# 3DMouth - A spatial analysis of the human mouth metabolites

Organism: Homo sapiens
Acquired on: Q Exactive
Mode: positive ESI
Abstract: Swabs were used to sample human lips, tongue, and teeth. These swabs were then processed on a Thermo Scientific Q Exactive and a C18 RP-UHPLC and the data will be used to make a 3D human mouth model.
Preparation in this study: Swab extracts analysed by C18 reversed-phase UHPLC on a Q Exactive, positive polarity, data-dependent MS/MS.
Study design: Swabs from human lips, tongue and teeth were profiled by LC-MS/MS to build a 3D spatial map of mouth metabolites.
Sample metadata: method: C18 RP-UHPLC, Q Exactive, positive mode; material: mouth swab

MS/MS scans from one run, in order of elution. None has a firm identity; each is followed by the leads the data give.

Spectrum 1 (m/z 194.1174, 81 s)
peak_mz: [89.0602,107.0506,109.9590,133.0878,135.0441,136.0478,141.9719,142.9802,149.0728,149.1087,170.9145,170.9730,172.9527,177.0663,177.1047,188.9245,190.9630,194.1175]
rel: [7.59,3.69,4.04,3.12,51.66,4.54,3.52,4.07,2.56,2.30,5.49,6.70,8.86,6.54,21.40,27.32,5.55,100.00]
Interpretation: Ion formula C11H16NO2+; adduct and structure open.

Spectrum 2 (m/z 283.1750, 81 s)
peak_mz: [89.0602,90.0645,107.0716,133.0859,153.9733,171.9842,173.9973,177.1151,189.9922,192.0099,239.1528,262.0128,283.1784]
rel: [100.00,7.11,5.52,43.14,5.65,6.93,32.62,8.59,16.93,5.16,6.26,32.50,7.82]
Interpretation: [M+H]+ of C12H26O7; best candidate, uncertain: Hexaethylene glycol, OCCOCCOCCOCCOCCOCCO. Estimated probability 0.69.
Annotated peaks: 283.1784: C12H27O7+ (precursor); 107.0716: C4H11O3+; 89.0602: C4H9O2+
Possible structures for C12H26O7 [M+H]+ (probability): 0.69 Hexaethylene glycol, OCCOCCOCCOCCOCCOCCO; 0.31 something else

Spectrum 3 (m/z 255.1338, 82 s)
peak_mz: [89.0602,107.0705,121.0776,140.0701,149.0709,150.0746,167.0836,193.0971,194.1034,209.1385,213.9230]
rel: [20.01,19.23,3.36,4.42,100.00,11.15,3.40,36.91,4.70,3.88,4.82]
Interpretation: [M+H]+ of C12H18N2O4; a weak lead is Cc1ccc(NC(=O)OCCOCCO)cc1N or something close to it. Estimated probability 0.51.
Annotated peaks: 193.0971: C10H13N2O2+; 149.0709: C8H9N2O+; 140.0701: C7H10NO2+; 107.0705: C4H11O3+; 89.0602: C4H9O2+
Possible structures for C12H18N2O4 [M+H]+ (probability): 0.39 Cc1ccc(NC(=O)OCCOCCO)cc1N; 0.21 Cc1ccc(N)cc1NC(=O)OCCOCCO; 0.15 Cc1c(N)cccc1NC(=O)OCCOCCO; 0.25 something else

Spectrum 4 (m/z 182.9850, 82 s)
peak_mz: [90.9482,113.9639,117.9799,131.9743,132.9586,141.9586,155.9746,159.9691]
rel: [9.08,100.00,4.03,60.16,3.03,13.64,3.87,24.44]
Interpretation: Reads as inorganic or metal-containing ion. Estimated probability 0.80.

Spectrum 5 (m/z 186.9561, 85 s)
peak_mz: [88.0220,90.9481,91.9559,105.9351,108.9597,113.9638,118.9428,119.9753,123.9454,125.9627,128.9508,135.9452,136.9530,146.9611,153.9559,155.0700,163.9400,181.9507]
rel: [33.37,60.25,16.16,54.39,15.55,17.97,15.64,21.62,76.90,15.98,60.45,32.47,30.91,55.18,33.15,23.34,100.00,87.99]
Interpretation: Reads as inorganic or metal-containing ion. Estimated probability 0.80.

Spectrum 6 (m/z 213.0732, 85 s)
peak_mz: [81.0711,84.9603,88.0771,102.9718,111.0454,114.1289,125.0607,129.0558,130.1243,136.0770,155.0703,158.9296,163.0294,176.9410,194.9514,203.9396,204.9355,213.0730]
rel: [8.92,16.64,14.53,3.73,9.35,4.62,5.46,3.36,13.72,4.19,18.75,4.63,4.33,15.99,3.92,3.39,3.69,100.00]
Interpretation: Low-mass fragments fit 81.0711 C6H9+.

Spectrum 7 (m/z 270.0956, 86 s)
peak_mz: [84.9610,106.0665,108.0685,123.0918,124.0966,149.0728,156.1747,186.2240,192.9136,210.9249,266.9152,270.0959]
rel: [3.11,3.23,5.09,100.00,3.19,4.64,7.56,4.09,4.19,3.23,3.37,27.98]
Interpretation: Low-mass fragments fit 123.0918 C7H11N2+.

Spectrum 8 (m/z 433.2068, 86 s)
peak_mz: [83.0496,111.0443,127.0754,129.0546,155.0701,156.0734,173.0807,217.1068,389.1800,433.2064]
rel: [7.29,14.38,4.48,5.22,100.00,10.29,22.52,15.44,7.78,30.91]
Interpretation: [M+H]+ of C20H32O10; best candidate, uncertain: 1,4,7,14,17,20-hexaoxacyclohexacosane-8,13,21,26-tetrone, O=C1CCCCC(=O)OCCOCCOC(=O)CCCCC(=O)OCCOCCO1. Likely class: Carboxylic acids and derivatives. Estimated probability 0.67.
Annotated peaks: 433.2064: C20H33O10+ (precursor); 389.1800: C18H29O9+; 217.1068: C10H17O5+; 129.0546: C6H9O3+; 127.0754: C7H11O2+; 111.0443: C6H7O2+; 83.0496: C5H7O+
Possible structures for C20H32O10 [M+H]+ (probability): 0.67 1,4,7,14,17,20-hexaoxacyclohexacosane-8,13,21,26-tetrone, O=C1CCCCC(=O)OCCOCCOC(=O)CCCCC(=O)OCCOCCO1; 0.33 something else

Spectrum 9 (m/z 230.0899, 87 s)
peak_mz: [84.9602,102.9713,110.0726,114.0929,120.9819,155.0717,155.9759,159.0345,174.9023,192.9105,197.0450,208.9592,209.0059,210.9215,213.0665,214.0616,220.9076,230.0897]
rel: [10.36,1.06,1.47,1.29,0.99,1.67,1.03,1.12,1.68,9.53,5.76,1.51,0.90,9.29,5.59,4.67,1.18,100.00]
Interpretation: Ion formula C10H13N3NaO2+; adduct and structure open. This ion alone may not settle the call.

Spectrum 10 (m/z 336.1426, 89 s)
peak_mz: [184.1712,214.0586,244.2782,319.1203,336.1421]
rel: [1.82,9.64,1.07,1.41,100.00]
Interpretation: Tentative composition C16H19N5NaO2+. This scan alone may not settle the call. Estimated probability 0.73.
Annotated peaks: 336.1421: C16H19N5NaO2+ (precursor); 214.0586: C9H9N3NaO2+

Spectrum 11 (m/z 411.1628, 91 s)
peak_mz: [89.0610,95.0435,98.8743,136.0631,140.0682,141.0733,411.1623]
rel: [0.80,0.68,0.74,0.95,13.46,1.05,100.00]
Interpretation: Ion formula C18H28NaO9+; adduct and structure open. This ion alone may not settle the call.

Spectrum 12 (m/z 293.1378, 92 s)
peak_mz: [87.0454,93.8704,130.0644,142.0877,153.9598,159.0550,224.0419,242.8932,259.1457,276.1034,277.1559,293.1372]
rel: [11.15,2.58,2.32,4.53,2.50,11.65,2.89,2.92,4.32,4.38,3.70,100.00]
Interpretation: Tentative composition C15H18N4NaO+. This ion alone may not settle the call.

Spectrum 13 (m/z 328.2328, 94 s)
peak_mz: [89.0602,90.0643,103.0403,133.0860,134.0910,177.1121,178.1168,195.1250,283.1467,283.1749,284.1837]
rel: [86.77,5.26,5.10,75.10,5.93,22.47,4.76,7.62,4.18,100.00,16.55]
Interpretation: [M+NH4]+ of C14H30O7; best candidate, uncertain: CCOCCOCCOCCOCCOCCOCCO. Estimated probability 0.62.
Annotated peaks: 283.1749: C12H27O7+; 177.1121: C8H17O4+; 103.0403: C4H7O3+; 89.0602: C4H9O2+
Possible structures for C14H30O7 [M+NH4]+ (probability): 0.62 CCOCCOCCOCCOCCOCCOCCO; 0.38 something else

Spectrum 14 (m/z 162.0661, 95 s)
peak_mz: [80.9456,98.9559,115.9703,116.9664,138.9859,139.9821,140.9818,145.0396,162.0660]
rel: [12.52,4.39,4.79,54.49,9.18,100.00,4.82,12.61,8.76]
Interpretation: Tentative composition C8H8N3O+. Much of the strong signal is not assigned to this ion.

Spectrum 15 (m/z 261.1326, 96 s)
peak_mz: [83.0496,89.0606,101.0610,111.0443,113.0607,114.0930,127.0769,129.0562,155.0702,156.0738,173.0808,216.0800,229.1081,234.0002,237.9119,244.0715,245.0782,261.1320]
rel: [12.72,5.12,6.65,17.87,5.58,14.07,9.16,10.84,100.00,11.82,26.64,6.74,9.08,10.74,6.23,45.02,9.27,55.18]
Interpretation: Tentative composition C12H21O6+. Estimated probability 0.60.
Annotated peaks: 261.1320: C12H21O6+ (precursor); 229.1081: C11H17O5+; 129.0562: C6H9O3+; 127.0769: C7H11O2+; 113.0607: C6H9O2+; 111.0443: C6H7O2+; 101.0610: C5H9O2+; 89.0606: C4H9O2+; 83.0496: C5H7O+
Possible structures for C12H20O6 [M+H]+ (probability): 0.48 1,4,7,10-tetraoxacyclohexadecane-11,16-dione, O=C1CCCCC(=O)OCCOCCOCCO1; 0.52 something else

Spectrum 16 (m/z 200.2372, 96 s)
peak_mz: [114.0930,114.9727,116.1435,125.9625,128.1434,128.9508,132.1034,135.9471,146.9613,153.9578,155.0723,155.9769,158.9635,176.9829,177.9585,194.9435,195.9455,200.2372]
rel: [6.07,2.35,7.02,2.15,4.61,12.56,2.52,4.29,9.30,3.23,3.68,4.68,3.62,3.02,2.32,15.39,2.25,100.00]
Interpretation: Tentative composition C13H30N+. This scan alone may not settle the call.

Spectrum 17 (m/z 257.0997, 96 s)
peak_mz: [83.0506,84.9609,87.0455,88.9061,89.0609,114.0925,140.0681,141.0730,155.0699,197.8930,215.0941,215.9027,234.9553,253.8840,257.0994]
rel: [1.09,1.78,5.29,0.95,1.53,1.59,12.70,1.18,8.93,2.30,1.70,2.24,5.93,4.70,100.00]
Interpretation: Ion formula C10H18NaO6+; adduct and structure open. This ion alone may not settle the call.

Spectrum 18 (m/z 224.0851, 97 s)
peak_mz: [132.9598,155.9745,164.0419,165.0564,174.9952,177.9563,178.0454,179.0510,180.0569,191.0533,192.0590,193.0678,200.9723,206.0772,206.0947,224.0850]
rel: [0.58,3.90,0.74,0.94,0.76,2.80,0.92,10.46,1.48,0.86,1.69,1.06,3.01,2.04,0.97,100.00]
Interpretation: Likely calcium adduct ion: CaC8H21O2Cl+. Estimated probability 0.52.

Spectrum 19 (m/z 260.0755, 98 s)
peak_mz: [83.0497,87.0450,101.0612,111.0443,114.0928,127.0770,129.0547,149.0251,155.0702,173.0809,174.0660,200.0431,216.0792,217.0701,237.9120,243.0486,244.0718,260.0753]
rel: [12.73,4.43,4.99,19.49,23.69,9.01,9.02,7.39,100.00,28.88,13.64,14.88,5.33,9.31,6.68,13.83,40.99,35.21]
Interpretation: C9H11N5NaO3+; most likely C9H11N5O3 as [M+Na]+. No structure assigned. This scan alone may not settle the call. Estimated probability 0.71.
Annotated peaks: 260.0753: C9H11N5NaO3+ (precursor); 243.0486: C9H8N4NaO3+; 217.0701: C8H10N4NaO2+; 200.0431: C8H7N3NaO2+; 174.0660: C9H8N3O+; 129.0547: C6H9O3+; 111.0443: C6H7O2+; 101.0612: C5H9O2+; 87.0450: C4H7O2+; 83.0497: C5H7O+

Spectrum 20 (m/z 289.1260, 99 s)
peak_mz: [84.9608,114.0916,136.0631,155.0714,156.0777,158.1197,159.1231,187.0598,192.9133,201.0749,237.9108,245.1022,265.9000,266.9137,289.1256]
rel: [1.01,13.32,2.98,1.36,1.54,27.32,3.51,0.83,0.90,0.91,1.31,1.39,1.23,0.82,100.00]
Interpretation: Ion formula C11H22NaO7+; adduct and structure open. This ion alone may not settle the call.

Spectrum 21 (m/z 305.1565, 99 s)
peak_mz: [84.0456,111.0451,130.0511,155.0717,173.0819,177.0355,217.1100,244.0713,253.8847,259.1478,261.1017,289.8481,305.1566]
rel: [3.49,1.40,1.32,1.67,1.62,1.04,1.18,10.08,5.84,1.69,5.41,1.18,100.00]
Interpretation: Tentative composition C12H26NaO7+. This scan alone may not settle the call.

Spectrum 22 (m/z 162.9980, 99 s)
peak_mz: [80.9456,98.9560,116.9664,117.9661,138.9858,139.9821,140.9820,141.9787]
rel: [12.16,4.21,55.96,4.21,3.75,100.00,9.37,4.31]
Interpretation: Reads as inorganic or metal-containing ion. Estimated probability 0.80.

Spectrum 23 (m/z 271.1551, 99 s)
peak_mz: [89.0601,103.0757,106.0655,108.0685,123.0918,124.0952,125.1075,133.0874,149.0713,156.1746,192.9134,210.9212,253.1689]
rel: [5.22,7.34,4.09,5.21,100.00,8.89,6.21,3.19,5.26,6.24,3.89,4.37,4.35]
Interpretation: C15H19N4O+; most likely C15H18N4O as [M+H]+. No structure assigned. Likely class: Benzene and substituted derivatives. Estimated probability 0.85.
Annotated peaks: 149.0713: C8H9N2O+; 125.1075: C7H13N2+; 123.0918: C7H11N2+; 106.0655: C7H8N+
Possible structures for C15H18N4O [M+H]+ (probability): 0.32 1,3-bis(5-amino-2-methylphenyl)urea, Cc1ccc(N)cc1NC(=O)Nc1cc(N)ccc1C; 0.12 1,3-bis(3-amino-4-methylphenyl)urea, Cc1ccc(NC(=O)Nc2ccc(C)c(N)c2)cc1N; 0.56 something else

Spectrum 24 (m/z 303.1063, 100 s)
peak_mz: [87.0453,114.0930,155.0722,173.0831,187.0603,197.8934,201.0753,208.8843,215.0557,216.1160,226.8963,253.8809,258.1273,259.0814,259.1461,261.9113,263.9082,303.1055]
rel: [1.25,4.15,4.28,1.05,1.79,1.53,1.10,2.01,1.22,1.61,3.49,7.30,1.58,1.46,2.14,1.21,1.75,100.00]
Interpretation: Tentative composition C11H20NaO8+. This scan alone may not settle the call.

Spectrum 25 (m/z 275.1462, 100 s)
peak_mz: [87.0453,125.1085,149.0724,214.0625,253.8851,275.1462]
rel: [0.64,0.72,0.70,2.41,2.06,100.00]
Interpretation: Ion formula C11H24NaO6+; adduct and structure open. This ion alone may not settle the call.
